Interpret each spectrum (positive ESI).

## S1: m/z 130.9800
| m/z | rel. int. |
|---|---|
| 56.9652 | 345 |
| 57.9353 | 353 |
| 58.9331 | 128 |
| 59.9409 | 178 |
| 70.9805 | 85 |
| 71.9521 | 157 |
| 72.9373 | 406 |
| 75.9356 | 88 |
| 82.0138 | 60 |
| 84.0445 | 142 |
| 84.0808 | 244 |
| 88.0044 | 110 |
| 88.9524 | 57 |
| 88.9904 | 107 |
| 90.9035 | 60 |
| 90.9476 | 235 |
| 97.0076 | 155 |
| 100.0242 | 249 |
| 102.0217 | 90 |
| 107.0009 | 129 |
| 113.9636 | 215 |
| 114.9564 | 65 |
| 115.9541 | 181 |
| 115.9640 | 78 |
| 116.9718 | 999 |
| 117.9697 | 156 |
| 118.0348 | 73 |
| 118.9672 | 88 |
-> Likely inorganic or metal-containing ion. Estimated probability 0.80. Eluted at 0.3 min.

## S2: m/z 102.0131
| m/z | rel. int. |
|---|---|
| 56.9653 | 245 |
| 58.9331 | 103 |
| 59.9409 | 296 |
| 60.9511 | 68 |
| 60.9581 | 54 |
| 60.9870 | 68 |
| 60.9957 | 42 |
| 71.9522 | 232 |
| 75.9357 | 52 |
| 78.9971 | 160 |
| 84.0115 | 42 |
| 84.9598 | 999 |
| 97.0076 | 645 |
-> Likely inorganic or metal-containing ion. Estimated probability 0.80. Eluted at 0.3 min.

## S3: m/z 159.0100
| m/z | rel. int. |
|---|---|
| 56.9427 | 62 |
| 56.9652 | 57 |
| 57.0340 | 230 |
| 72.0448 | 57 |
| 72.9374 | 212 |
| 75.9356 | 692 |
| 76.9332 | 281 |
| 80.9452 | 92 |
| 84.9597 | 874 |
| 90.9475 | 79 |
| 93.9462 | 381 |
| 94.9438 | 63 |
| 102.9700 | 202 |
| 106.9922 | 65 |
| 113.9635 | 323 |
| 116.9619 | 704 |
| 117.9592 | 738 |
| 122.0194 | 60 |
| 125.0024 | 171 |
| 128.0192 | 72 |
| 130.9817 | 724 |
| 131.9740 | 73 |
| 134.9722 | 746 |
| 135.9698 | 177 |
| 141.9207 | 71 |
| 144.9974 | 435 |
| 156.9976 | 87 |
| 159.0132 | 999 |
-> Likely inorganic or metal-containing ion. Estimated probability 0.65. Eluted at 0.3 min.

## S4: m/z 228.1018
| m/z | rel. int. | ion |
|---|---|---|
| 138.0497 | 61 |  |
| 172.1114 | 87 | C12H14N+ (C2O2 lost) |
| 199.0989 | 228 | C13H13NO+• |
| 200.0718 | 88 |  |
| 200.1071 | 400 | C13H14NO+ (CO lost) |
| 228.1020 | 999 | C14H14NO2+ precursor |
-> Likely formula C14H13NO2 ([M+H]+, ion C14H14NO2+). Estimated probability 0.88. Eluted at 2.6 min.

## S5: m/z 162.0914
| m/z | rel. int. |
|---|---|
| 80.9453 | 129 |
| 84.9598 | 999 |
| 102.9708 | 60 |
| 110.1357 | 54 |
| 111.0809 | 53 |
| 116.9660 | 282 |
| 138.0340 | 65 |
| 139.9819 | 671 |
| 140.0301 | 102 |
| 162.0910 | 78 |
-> Ion formula probably C10H12NO+. This spectrum alone may not be enough to confirm it. Some main peaks are unassigned, so the spectrum may be mixed. Eluted at 2.8 min.

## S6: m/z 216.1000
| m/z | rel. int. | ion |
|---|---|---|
| 50.9158 | 31 |  |
| 59.9066 | 37 |  |
| 63.0573 | 37 |  |
| 74.0968 | 58 |  |
| 151.9388 | 74 |  |
| 157.0265 | 131 |  |
| 188.1067 | 401 | C12H14NO+ (CO lost) |
| 216.1015 | 999 | C13H14NO2+ precursor |
-> Likely formula C13H13NO2 ([M+H]+, ion C13H14NO2+). Estimated probability 0.74. Eluted at 3.9 min.

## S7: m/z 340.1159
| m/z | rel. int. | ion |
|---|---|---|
| 58.9664 | 58 |  |
| 60.0590 | 46 |  |
| 70.0200 | 56 |  |
| 91.8777 | 68 |  |
| 110.9291 | 53 |  |
| 160.8451 | 68 |  |
| 246.0910 | 69 | C17H12NO+ (H7NaO4 lost) |
| 294.7747 | 64 |  |
| 296.1249 | 739 | C16H19NNaO3+ (CO2 lost) |
| 340.1158 | 999 | C17H19NNaO5+ precursor |
-> Ion formula probably C17H19NNaO5+. Estimated probability 0.59. Eluted at 4.2 min.

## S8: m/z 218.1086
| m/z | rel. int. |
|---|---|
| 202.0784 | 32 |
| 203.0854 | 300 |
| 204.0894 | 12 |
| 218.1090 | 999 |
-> Tentative formulas, best first: C12H13FN3+ (score 0.55, explains 67%). The first would be C12H12FN3 as [M+H]+. Eluted at 4.4 min.

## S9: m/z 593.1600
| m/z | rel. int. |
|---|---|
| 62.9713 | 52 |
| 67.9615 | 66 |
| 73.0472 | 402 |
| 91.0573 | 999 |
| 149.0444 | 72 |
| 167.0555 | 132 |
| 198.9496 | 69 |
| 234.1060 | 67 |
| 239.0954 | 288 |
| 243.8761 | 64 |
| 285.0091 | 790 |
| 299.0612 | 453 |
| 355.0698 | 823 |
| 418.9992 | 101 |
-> Likely siloxane background ion. Estimated probability 0.95. Eluted at 8.8 min.

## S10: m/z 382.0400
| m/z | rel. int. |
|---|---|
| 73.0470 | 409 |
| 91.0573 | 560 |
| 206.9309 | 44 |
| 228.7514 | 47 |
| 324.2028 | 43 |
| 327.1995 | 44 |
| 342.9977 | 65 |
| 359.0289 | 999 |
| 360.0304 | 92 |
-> Likely siloxane background ion. Estimated probability 0.95. Eluted at 9.3 min.

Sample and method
Instrument: Q Exactive
Run type: standard
Material: six sulfonamide standard mix
Method: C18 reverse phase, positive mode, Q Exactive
Study: ONR Primary - Stool
